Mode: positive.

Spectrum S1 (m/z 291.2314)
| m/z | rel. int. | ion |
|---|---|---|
| 126.859 | 33 |  |
| 133.100 | 41 |  |
| 136.984 | 36 |  |
| 146.838 | 41 |  |
| 153.007 | 34 |  |
| 171.934 | 34 |  |
| 179.106 | 999 | C11H15O2+ |
| 204.098 | 34 |  |
| 235.168 | 286 | C15H23O2+ (C4H8 lost) |
| 245.224 | 38 |  |
| 249.125 | 69 |  |
| 249.184 | 225 | C16H25O2+ (C3H6 lost) |
| 252.240 | 39 |  |
| 261.032 | 36 |  |
| 263.141 | 60 |  |
| 267.018 | 76 |  |
| 271.016 | 126 |  |
| 273.149 | 65 |  |
| 276.150 | 88 |  |
| 277.961 | 36 |  |
| 279.020 | 44 |  |
| 281.037 | 141 |  |
| 285.030 | 86 |  |
| 288.036 | 35 |  |
| 289.026 | 129 |  |
| 291.231 | 602 | precursor |
Which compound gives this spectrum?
Composition C19H31O2+; not identified further. A better scan would help confirm this. Observed at 621 s.

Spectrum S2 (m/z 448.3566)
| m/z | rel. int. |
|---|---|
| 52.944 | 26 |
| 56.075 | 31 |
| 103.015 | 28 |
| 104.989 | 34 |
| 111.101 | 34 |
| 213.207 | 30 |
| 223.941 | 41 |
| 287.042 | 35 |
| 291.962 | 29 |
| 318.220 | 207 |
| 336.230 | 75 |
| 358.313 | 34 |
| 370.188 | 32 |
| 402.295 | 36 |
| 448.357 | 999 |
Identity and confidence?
Ranked ion formulas (unconfirmed): C31H46NO+ (score 0.30, explains 31%). Observed at 717 s.

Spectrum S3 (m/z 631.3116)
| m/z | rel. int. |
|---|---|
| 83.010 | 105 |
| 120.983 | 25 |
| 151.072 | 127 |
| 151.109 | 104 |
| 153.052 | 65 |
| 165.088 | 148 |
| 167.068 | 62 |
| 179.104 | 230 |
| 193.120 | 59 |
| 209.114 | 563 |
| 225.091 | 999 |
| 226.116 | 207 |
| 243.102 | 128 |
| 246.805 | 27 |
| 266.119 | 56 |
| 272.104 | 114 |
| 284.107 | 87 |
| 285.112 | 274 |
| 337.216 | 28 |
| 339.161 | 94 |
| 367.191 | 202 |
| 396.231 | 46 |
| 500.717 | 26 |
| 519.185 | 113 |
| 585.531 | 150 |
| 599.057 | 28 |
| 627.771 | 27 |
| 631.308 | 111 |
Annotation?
Ranked ion formulas (unconfirmed): C29H52NaO11S+ (score 0.31, explains 92%). Observed at 766 s.

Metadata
Source given for the study: environmental samples
MS platform: Q Exactive
Material: deep seawater dissolved organic matter
Setting: California Current Ecosystem, deep water (>500 m)
Title: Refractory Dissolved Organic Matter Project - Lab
